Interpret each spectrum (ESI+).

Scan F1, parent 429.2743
'387.227': 10000 C22H31N2O4+ (loss of C3H6), '429.275': 4346 precursor, '345.180': 2944 C19H25N2O4+ (loss of C6H12), '388.231': 2568, '153.127': 1063 C10H17O+, '323.256': 831, '346.180': 455, '205.197': 454
Call: Best ion formula, uncertain: C25H37N2O4+. Eluted at 4.6 min.

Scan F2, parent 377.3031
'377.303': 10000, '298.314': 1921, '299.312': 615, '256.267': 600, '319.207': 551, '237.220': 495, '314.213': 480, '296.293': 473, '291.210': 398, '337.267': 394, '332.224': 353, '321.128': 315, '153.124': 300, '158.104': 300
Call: Best ion formula, uncertain: C22H42NaO3+. Another ion of the same compound would help confirm this. Eluted at 4.7 min.

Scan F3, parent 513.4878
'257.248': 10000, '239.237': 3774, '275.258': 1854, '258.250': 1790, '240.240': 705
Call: Possibly a dimer of the ion at 257.248. Ranked ion formulas (unconfirmed): C32H65O4+ 0.79. If right, neutral C32H64O4, [M+H]+. If C32H65O4+: fragments: 275.258 C16H35O3+, 257.248 C16H33O2+, 239.237 C16H31O+. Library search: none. Eluted at 4.7 min.

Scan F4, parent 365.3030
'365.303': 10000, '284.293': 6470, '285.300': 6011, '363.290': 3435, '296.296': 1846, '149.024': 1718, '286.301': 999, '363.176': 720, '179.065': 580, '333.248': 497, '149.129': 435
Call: Composition C21H42NaO3+; not identified further. Another ion of the same compound would help confirm this. Eluted at 4.8 min.

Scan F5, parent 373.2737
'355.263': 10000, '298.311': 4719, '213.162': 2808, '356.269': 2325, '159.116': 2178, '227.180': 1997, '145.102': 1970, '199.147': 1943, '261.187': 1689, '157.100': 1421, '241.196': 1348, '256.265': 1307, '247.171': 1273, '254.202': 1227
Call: Composition C24H37O3+; not identified further. Eluted at 4.9 min.

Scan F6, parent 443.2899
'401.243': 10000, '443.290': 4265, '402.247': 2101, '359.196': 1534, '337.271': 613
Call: Losses from the precursor: C3H6 to 401.243. Ranked ion formulas (unconfirmed): C22H45NaO5P+ 0.24; C26H39N2O4+ 0.12. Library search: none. Eluted at 4.9 min.

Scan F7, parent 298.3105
'298.311': 10000 precursor, '256.264': 6147 C16H34NO+ (loss of C3H6), '257.267': 1071, '296.295': 334
Call: Likely formula C19H39NO ([M+H]+, ion C19H40NO+). Eluted at 5.0 min.

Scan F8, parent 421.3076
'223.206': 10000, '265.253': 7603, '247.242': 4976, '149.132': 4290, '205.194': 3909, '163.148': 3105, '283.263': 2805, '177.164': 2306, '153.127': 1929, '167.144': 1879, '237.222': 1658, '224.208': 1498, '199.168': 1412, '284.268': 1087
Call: Low-mass fragments fit 163.148 C12H19+, 153.127 C10H17O+. Ranked ion formulas (unconfirmed): C24H41N2O4+ 0.12. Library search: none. Eluted at 5.0 min.

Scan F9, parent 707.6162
'393.298': 10000 C22H42NaO4+, '337.272': 5742 C21H37O3+, '423.309': 5288 C23H44NaO5+, '391.282': 3865, '338.342': 2874, '394.301': 2769, '365.302': 1602 C21H42NaO3+, '424.312': 1564, '338.275': 1310, '379.317': 1203 C22H44NaO3+, '355.265': 938, '392.287': 880, '339.345': 820, '363.288': 699 C23H39O3+
Call: Best ion formula, uncertain: C42H84NaO6+. Another ion of the same compound would help confirm this. Eluted at 5.1 min.

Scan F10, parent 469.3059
'153.127': 10000 C10H17O+, '147.018': 7280, '245.226': 5605 C18H29+, '263.238': 3691, '147.116': 3618, '467.330': 1982, '175.149': 1965, '149.132': 1840 C11H17+, '171.137': 1627 C10H19O2+, '163.149': 1403, '161.133': 1284 C12H17+, '264.241': 1207, '165.165': 1125, '209.078': 1113
Call: Best ion formula, uncertain: C28H41N2O4+. Eluted at 5.1 min.

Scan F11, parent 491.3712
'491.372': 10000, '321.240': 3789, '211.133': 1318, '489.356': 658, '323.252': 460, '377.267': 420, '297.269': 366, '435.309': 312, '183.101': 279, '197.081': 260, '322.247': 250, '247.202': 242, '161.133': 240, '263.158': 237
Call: Ranked ion formulas (unconfirmed): C28H52NaO5+ 0.10. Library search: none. Eluted at 5.1 min.

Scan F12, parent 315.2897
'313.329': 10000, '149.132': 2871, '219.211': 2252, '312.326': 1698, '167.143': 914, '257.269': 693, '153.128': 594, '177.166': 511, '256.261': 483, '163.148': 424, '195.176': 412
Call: Likely formula C19H38O3 ([M+H]+, ion C19H39O3+). Much of the strong signal is not assigned to this ion. Eluted at 5.1 min.

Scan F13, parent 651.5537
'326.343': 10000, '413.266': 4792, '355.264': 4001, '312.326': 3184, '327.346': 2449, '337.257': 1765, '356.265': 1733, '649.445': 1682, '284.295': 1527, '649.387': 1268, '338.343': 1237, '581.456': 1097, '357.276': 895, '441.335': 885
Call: Best ion formula, uncertain: C38H76NaO6+. Another ion of the same compound would help confirm this. Much of the strong signal is not assigned to this ion. Eluted at 5.1 min.

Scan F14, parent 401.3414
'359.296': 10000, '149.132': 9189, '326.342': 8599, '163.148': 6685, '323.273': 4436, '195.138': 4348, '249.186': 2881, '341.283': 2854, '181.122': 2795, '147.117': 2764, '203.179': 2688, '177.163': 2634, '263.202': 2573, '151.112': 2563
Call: Low-mass fragments fit 163.148 C12H19+, 149.132 C11H17+, 147.117 C11H15+. Formula: undetermined. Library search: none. Eluted at 5.1 min.

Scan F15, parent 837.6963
'359.295': 10000 C24H39O2+, '360.298': 2800, '401.342': 2534 C27H45O2+, '341.284': 2062 C24H37O+, '323.274': 1594 C24H35+, '465.319': 1235 C27H45O6+, '149.132': 914 C11H17+, '402.345': 815, '195.138': 795 C12H19O2+, '163.148': 685 C12H19+, '263.200': 647 C17H27O2+, '209.154': 634 C13H21O2+, '249.185': 613 C16H25O2+, '177.164': 568 C13H21+
Call: Best ion formula, uncertain: C54H93O6+. Eluted at 5.1 min.
Candidates for C27H46O3 [2M+H]+, with the chance of each: CC(C)OC(=O)CCC(C)C1CCC2C3CCC4CC(O)CCC4(C)C3CCC12C (30%) | something else (70%)

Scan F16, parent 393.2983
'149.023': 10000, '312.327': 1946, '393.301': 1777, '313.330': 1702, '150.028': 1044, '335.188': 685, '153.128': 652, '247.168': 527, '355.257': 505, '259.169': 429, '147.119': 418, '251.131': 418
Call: Composition C22H42NaO4+; not identified further. Another ion of the same compound would help confirm this. Eluted at 5.2 min.

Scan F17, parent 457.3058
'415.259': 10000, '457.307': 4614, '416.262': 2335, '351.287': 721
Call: Ranked ion formulas (unconfirmed): C23H47NaO5P+ 0.21. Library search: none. Eluted at 5.2 min.

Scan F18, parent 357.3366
'247.242': 10000, '149.132': 9165 C11H17+, '163.147': 7832 C12H19+, '177.163': 4990 C13H21+, '153.128': 4849 C10H17O+, '265.253': 4019, '191.179': 3643 C14H23+, '167.143': 3262 C11H19O+, '355.263': 2223, '181.158': 2120 C12H21O+, '248.246': 1906, '150.135': 1879, '338.344': 1858, '195.173': 1797
Call: Likely formula C22H44O3 ([M+H]+, ion C22H45O3+). Class: Fatty Acyls. Eluted at 5.4 min.

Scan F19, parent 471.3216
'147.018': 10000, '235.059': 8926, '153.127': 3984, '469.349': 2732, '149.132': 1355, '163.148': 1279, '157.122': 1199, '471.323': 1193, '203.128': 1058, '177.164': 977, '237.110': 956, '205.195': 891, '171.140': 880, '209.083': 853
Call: Low-mass fragments fit 163.148 C12H19+, 157.122 C9H17O2+, 153.127 C10H17O+. Formula: undetermined. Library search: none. Eluted at 5.4 min.

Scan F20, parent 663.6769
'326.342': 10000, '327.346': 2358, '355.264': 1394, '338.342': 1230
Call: Ranked ion formulas (unconfirmed): C43H87N2O2+ 0.52. If right, neutral C43H86N2O2, [M+H]+. If C43H87N2O2+: fragments: 338.342 C22H44NO+, 326.342 C21H44NO+. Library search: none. Eluted at 5.6 min.

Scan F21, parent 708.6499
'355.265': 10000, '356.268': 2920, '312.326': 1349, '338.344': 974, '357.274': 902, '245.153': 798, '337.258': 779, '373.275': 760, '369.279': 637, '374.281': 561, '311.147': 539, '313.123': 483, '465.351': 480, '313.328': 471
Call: Best ion formula, uncertain: C44H86NO5+. Eluted at 5.6 min.

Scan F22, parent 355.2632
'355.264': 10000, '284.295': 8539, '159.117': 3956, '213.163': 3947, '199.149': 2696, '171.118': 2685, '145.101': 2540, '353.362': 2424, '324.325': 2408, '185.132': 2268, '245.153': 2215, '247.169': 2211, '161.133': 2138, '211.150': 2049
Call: Likely formula C24H38O4 ([M+H-2H2O]+, ion C24H35O2+). Eluted at 5.7 min.

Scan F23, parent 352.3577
'352.357': 10000 precursor, '284.295': 4463 C18H38NO+ (loss of C5H8), '312.327': 1790 C20H42NO+ (loss of C3H4), '156.138': 1730 C9H18NO+, '170.154': 1401 C10H20NO+, '184.168': 1121 C11H22NO+, '198.186': 905 C12H24NO+, '145.102': 712, '282.281': 644, '147.117': 553 C11H15+, '158.154': 550 C9H20NO+, '199.150': 439, '211.148': 427, '157.100': 424
Call: Likely formula C23H45NO ([M+H]+, ion C23H46NO+). Eluted at 5.7 min.

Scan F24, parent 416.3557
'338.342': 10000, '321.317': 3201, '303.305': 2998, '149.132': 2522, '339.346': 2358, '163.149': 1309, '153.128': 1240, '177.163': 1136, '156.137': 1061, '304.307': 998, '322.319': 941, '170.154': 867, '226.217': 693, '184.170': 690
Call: Low-mass fragments fit 170.154 C10H20NO+, 149.132 C11H17+. Formula: undetermined. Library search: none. Eluted at 5.8 min.

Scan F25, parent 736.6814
'338.341': 10000 C22H44NO+, '339.346': 2673, '321.316': 2137 C22H41O+, '303.304': 1364 C22H39+, '223.206': 815 C15H27O+, '322.318': 549, '397.311': 428 C27H41O2+
Call: Best ion formula, uncertain: C46H90NO5+. Eluted at 5.8 min.
Candidates for C46H89NO5 [M+H]+, with the chance of each: 2-(9-docosanoyloxydocosanoylamino)acetic acid, CCCCCCCCCCCCCCCCCCCCCC(=O)OC(CCCCCCCCCCCCC)CCCCCCCC(=O)NCC(=O)O (10%) | something else (90%)

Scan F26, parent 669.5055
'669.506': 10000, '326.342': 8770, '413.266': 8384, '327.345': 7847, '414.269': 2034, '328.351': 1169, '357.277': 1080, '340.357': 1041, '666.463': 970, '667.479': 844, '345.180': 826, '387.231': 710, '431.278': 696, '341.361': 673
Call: Best ion formula, uncertain: C40H70NaO6+. Another ion of the same compound would help confirm this. Much of the strong signal is not assigned to this ion. Eluted at 5.8 min.

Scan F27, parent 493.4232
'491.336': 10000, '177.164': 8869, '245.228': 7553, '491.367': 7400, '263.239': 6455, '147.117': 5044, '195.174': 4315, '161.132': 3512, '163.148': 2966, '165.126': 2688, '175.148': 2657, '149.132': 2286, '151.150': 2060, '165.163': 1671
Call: Low-mass fragments fit 163.148 C12H19+, 161.132 C12H17+. Formula: undetermined. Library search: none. Eluted at 5.9 min.

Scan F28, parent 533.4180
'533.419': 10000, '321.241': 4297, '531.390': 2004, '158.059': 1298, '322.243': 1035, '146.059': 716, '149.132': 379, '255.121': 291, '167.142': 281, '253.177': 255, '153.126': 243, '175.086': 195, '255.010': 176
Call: Low-mass fragments fit 158.059 C10H8NO+, 149.132 C11H17+, 146.059 C9H8NO+. Formula: undetermined. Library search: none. Eluted at 5.9 min.

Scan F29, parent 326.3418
'326.342': 10000 precursor, '284.295': 2871 C18H38NO+ (loss of C3H6), '285.300': 612, '256.263': 208 C16H34NO+ (loss of C5H10), '183.064': 200, '197.082': 169, '266.289': 162, '238.261': 156, '324.269': 151, '155.069': 149
Call: Composition C21H44NO+; not identified further. This scan alone may not settle the call. Eluted at 6.0 min.
Candidates for C21H43NO [M+H]+, with the chance of each: N-propyloctadecanamide, CCCCCCCCCCCCCCCCCC(=O)NCCC (13%) | something else (87%)

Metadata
MS platform: maXis
Run type: standard
Method: LC-MS/MS, maXis Q-ToF, positive mode
Material: synthetic acyl ester mixture with fatty acid C16:0
Title: Synthetic mixtures of acyl esters
Keywords: acyl esters, lipid
MassIVE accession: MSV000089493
